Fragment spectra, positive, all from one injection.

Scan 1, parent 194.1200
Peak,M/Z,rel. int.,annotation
1,58.066,19.0,C3H8N+
2,89.060,4.0,
3,107.049,2.3,C7H7O+
4,111.968,14.2,
5,112.967,10.1,
6,129.979,7.4,
7,130.977,4.4,
8,135.044,57.1,C8H7O2+
9,136.047,2.5,
10,148.977,4.6,
11,152.082,3.2,
12,152.118,2.7,
13,153.077,2.4,
14,194.117,100.0,precursor
ID: Ion C11H16NO2+, likely [M+H]+ of C11H15NO2; structure open. Confidence 0.83. Eluted at 518 s.

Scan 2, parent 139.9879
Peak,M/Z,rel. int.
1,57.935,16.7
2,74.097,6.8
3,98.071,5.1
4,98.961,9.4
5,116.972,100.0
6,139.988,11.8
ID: Likely nickel adduct ion: NiC4H6N2+. Confidence 0.60. Eluted at 518 s.

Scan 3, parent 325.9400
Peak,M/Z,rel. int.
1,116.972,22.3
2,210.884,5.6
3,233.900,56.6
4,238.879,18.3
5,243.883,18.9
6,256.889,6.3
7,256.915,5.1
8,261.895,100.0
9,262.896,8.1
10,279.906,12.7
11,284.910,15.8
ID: Likely inorganic or metal-containing ion. Confidence 0.80. Eluted at 516 s.

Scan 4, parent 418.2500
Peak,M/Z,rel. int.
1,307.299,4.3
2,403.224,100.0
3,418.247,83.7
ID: Ion formula probably C26H32N3O2+. This scan alone may not settle the call. Confidence 0.82. Eluted at 511 s.

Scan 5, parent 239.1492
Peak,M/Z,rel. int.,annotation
1,57.070,14.0,C4H9+
2,85.101,9.3,C6H13+
3,89.060,100.0,C4H9O2+ (*CCOCCO)
4,91.054,10.1,C7H7+
5,133.086,38.0,C6H13O3+ (*CCOCCOCCO)
6,192.910,12.5,
7,214.965,9.5,
8,239.152,7.7,precursor
ID: Likely pentaethylene glycol, OCCOCCOCCOCCOCCO (C10H22O6, [M+H]+). This scan alone may not settle the call. Confidence 0.80. Eluted at 504 s.
Possible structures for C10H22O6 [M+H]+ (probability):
  pentaethylene glycol, OCCOCCOCCOCCOCCO 80%
  other 20%

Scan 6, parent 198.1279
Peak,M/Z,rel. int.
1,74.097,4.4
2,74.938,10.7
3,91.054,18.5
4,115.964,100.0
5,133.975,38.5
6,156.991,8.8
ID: Ion formula C14H16N+; adduct and structure open. This scan alone may not settle the call. Much of the strong signal is not assigned to this ion. Eluted at 508 s.

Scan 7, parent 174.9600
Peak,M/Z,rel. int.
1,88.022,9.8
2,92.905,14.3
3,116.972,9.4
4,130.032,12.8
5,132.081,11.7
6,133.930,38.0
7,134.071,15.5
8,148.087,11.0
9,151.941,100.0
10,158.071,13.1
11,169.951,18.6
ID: Likely inorganic or metal-containing ion. This scan alone may not settle the call. Confidence 0.76. Eluted at 512 s.

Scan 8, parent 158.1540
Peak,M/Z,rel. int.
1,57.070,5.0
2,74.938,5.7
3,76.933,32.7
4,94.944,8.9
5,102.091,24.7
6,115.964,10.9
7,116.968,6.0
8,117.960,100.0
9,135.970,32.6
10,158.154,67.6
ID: Ion formula probably C9H20NO+. Much of the strong signal is not assigned to this ion. Eluted at 515 s.

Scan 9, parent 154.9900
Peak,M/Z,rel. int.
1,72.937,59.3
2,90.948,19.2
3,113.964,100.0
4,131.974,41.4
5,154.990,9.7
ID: Likely inorganic or metal-containing ion. Confidence 0.80. Eluted at 505 s.

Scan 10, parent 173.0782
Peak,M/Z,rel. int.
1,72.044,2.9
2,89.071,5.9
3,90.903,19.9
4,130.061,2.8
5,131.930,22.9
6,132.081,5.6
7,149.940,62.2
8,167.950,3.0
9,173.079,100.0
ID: Likely inorganic or metal-containing ion. Confidence 0.80. Eluted at 507 s.

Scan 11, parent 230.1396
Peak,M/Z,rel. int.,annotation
1,58.065,3.9,C3H8N+
2,120.065,3.6,
3,148.087,22.5,C8H10N3+
4,149.071,4.7,
5,149.082,5.1,C7H9N4+
6,188.118,3.6,C11H14N3+
7,189.113,13.4,C10H13N4+
8,213.114,4.0,C12H13N4+
9,230.142,100.0,precursor
ID: Ion formula probably C12H16N5+. Confidence 0.74. Eluted at 512 s.

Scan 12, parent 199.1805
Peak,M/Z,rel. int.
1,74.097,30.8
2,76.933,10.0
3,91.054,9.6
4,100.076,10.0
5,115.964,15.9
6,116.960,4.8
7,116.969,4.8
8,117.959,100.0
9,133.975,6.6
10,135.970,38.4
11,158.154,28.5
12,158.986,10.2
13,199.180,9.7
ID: Ion formula probably C11H23N2O+. Much of the strong signal is not assigned to this ion. Eluted at 510 s.

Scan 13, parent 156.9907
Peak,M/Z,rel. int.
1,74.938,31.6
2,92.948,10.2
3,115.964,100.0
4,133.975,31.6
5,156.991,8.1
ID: Likely inorganic or metal-containing ion. Confidence 0.80. Eluted at 503 s.

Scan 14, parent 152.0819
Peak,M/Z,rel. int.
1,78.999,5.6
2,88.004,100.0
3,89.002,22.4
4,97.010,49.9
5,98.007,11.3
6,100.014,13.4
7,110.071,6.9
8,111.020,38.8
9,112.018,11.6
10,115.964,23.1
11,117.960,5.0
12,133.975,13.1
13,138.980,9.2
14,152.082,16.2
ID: Ion formula probably C7H10N3O+. The call may need more than this one scan. Much of the strong signal is not assigned to this ion. Eluted at 506 s.

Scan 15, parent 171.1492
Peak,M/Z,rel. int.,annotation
1,55.055,4.3,C4H7+
2,72.045,60.1,C3H6NO+
3,72.937,6.8,
4,83.086,15.8,C6H11+
5,84.045,7.3,C4H6NO+
6,89.071,84.6,C3H9N2O+
7,116.972,6.6,
8,130.050,4.1,
9,130.159,4.7,
10,130.966,9.2,
11,147.969,4.3,
12,148.977,20.1,
13,171.149,100.0,precursor
ID: [M+H]+ of C9H18N2O; best candidate, uncertain: 3-Cyclohexyl-1,1-dimethylurea, CN(C)C(=O)NC1CCCCC1. Confidence 0.58. Eluted at 507 s.
Possible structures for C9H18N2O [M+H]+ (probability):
  3-Cyclohexyl-1,1-dimethylurea, CN(C)C(=O)NC1CCCCC1 58%
  other 42%

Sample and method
Acquired on: Q Exactive
Run type: blank
Method: C18 RP-UHPLC positive, Q Exactive
Title: cheese cultures - Jan 2018
Accession: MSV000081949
